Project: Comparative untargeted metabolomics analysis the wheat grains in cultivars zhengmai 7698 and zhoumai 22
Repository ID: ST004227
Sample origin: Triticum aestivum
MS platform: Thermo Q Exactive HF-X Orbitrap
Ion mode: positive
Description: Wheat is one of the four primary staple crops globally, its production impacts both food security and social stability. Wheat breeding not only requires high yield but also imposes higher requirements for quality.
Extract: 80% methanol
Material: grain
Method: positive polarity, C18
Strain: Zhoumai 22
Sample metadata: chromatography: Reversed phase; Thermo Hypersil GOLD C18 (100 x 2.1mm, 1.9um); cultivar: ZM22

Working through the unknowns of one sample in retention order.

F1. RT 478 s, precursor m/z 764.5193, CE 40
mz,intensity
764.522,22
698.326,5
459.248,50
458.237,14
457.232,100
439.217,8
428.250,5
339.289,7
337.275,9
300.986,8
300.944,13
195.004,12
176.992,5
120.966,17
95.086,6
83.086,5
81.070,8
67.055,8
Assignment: Small ions: 95.086 C7H11+, 83.086 C6H11+, 81.070 C6H9+, 67.055 C5H7+.

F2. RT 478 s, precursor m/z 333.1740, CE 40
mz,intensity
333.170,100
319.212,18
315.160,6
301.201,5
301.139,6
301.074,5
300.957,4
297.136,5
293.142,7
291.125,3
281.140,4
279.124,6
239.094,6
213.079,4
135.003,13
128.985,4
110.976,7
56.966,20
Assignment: Likely calcium adduct ion: CaC15H32NO2Cl+.

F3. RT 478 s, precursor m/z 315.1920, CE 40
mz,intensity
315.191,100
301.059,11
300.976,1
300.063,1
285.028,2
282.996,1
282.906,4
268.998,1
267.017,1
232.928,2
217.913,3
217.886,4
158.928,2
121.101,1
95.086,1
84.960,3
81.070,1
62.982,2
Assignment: Small ions: 95.086 C7H11+, 81.070 C6H9+.

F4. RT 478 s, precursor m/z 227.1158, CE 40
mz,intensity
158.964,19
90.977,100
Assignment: Best ion formula, uncertain: C12H16N2NaO+. This ion alone may not settle the call. Some main peaks are unassigned, so the spectrum may be mixed. The spectrum may be mixed.

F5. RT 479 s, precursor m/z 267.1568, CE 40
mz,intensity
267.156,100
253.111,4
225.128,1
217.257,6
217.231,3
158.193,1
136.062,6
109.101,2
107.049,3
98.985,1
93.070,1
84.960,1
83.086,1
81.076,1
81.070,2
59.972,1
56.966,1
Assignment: Small ions: 109.101 C8H13+, 83.086 C6H11+, 81.070 C6H9+.

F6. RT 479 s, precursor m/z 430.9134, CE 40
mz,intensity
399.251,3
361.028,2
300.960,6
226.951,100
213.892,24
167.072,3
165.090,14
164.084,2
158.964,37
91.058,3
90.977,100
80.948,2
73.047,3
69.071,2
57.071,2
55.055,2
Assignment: Reads as inorganic or metal-containing ion.

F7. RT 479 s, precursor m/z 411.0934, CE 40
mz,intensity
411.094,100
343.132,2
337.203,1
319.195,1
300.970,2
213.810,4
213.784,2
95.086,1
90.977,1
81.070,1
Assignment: Small ions: 95.086 C7H11+, 81.070 C6H9+.

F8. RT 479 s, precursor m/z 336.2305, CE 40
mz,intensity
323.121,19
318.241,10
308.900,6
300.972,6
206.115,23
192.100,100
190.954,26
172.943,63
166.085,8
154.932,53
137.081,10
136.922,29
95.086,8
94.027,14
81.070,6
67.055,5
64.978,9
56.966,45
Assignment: Small ions: 95.086 C7H11+, 81.070 C6H9+, 67.055 C5H7+. The spectrum may be mixed.

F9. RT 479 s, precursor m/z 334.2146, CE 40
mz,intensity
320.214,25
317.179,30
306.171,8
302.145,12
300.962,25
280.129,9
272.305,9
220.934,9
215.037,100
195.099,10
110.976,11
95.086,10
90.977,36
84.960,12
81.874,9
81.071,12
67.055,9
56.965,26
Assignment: Small ions: 95.086 C7H11+, 81.071 C6H9+, 67.055 C5H7+. The spectrum may be mixed.

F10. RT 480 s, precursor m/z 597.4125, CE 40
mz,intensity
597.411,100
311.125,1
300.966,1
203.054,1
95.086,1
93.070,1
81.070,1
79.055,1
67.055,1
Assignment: Tentatively Stigmasterol glucoside, CCC(C=CC(C)C1CCC2C3CC=C4CC(OC5OC(CO)C(O)C(O)C5O)CCC4(C)C3CCC12C)C(C)C or a related isomer (C35H58O6, [M+Na]+). A better scan would help confirm this.
Peak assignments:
  67.055: C5H7+
  79.055: C6H7+
  81.070: C6H9+
  93.070: C7H9+
  95.086: C7H11+
  203.054: C6H12NaO6+
  597.411: C35H58NaO6+ precursor
Possible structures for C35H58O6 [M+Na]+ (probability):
  32% Stigmasterol glucoside, CCC(C=CC(C)C1CCC2C3CC=C4CC(OC5OC(CO)C(O)C(O)C5O)CCC4(C)C3CCC12C)C(C)C
  68% other

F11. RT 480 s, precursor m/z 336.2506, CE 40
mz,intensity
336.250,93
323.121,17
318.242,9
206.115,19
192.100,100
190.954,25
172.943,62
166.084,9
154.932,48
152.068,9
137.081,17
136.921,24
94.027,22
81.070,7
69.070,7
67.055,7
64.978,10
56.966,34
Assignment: Best ion formula, uncertain: C18H35NNaO3+. This ion alone may not settle the call. The spectrum may be mixed.

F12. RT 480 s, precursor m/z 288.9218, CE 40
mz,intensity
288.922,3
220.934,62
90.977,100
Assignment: Reads as inorganic or metal-containing ion. A better scan would help confirm this.

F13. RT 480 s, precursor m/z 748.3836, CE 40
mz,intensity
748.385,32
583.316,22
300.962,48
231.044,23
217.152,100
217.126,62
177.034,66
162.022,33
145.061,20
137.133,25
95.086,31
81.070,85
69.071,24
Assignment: Small ions: 145.061 C5H9N2O3+, 137.133 C10H17+, 95.086 C7H11+, 81.070 C6H9+, 69.071 C5H9+.

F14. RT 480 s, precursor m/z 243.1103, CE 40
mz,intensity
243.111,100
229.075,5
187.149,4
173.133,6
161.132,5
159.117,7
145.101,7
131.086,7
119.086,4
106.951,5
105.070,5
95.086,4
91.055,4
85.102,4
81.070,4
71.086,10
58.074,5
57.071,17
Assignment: Tentatively O=c1cccc2n1CC1CC2CN(CO)C1 (C12H16N2O2, [M+Na]+). This ion alone may not settle the call. The spectrum may be mixed.
Peak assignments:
  57.071: C4H9+
  71.086: C5H11+
  81.070: C6H9+
  85.102: C6H13+
  91.055: C7H7+
  95.086: C7H11+
  105.070: C8H9+
  119.086: C9H11+
  131.086: C10H11+
  145.101: C11H13+ loss of CH3N2NaO2
  159.117: C12H15+ loss of HN2NaO2
  243.111: C12H16N2NaO2+ precursor

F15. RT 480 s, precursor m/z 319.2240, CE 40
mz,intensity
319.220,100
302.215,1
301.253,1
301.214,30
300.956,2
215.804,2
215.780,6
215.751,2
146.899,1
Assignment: Mass differences fit H2O to 301.214. Tentative formulas, best first: C15H31N2O5+ 0.12.

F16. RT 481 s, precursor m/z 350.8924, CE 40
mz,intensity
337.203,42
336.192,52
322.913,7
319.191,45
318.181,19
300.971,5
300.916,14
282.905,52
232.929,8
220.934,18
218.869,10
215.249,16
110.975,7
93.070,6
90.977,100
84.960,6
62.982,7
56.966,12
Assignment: Reads as inorganic or metal-containing ion. A better scan would help confirm this. The spectrum may be mixed.

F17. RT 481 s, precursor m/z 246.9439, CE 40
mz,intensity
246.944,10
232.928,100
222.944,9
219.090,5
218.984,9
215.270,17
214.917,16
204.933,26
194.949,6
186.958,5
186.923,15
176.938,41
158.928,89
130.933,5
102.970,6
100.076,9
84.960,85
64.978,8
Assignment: Reads as inorganic or metal-containing ion.

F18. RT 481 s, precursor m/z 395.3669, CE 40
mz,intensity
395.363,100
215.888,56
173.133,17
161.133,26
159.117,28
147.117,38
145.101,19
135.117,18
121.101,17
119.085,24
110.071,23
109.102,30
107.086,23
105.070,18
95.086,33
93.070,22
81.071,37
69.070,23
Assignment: Ion C29H47+, likely [M+H-2H2O]+ of C29H50O2; structure open. Class: Steroids and steroid derivatives. The spectrum may be mixed.
Peak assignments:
  69.070: C5H9+
  81.071: C6H9+
  93.070: C7H9+
  95.086: C7H11+
  105.070: C8H9+
  107.086: C8H11+
  109.102: C8H13+
  119.085: C9H11+
  121.101: C9H13+
  135.117: C10H15+
  145.101: C11H13+
  147.117: C11H15+
  159.117: C12H15+
  161.133: C12H17+
  173.133: C13H17+

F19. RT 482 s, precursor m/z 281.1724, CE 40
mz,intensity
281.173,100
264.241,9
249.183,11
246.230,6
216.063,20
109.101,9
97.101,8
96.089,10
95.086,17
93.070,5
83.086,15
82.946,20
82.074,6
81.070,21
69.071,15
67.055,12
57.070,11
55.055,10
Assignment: Best ion formula, uncertain: C14H26NaO4+. A better scan would help confirm this. The spectrum may be mixed.
Peak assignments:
  55.055: C4H7+
  57.070: C4H9+
  67.055: C5H7+
  69.071: C5H9+
  81.070: C6H9+
  83.086: C6H11+
  93.070: C7H9+
  95.086: C7H11+
  97.101: C7H13+
  109.101: C8H13+
  281.173: C14H26NaO4+ precursor
Possible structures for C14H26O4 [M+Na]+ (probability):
  12% Tetradecanedioic acid, O=C(O)CCCCCCCCCCCCC(=O)O
  88% other

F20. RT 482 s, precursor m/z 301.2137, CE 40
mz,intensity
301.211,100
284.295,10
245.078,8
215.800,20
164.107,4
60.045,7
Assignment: Composition C18H30NaO2+; not identified further. This ion alone may not settle the call. The spectrum may be mixed.

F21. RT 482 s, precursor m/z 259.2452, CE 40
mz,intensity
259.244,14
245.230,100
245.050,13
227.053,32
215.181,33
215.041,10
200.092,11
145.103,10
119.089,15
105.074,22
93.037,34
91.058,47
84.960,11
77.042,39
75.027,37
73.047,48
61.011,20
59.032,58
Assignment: Unknown. The spectrum may be mixed.

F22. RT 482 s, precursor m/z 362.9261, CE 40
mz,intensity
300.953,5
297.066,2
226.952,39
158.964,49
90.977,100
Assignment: Reads as inorganic or metal-containing ion.

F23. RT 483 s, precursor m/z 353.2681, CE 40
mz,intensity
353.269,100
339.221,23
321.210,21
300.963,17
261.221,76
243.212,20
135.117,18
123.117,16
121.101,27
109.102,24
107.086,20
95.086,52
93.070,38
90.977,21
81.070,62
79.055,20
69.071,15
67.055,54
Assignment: Tentatively the lipid MG 18:3 (C21H36O4, [M+H]+).
Peak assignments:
  67.055: C5H7+
  69.071: C5H9+
  79.055: C6H7+
  81.070: C6H9+
  93.070: C7H9+
  95.086: C7H11+
  107.086: C8H11+
  109.102: C8H13+
  121.101: C9H13+
  123.117: C9H15+
  135.117: C10H15+
  243.212: C18H27+
  261.221: C18H29O+ loss of C3H8O3
  353.269: C21H37O4+ precursor

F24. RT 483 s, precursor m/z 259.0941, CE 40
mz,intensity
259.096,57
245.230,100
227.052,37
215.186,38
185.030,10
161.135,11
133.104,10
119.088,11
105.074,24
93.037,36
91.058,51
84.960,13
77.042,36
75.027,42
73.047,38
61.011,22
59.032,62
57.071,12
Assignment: Best ion formula, uncertain: C13H16NaO4+. This spectrum alone may not be enough to confirm it. Some main peaks are unassigned, so the spectrum may be mixed. The spectrum may be mixed.

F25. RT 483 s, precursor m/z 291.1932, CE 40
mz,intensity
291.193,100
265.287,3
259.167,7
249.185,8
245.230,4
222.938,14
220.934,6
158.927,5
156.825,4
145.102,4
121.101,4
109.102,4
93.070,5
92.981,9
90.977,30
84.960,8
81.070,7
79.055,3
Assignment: Composition C16H28NaO3+; not identified further. This ion alone may not settle the call.
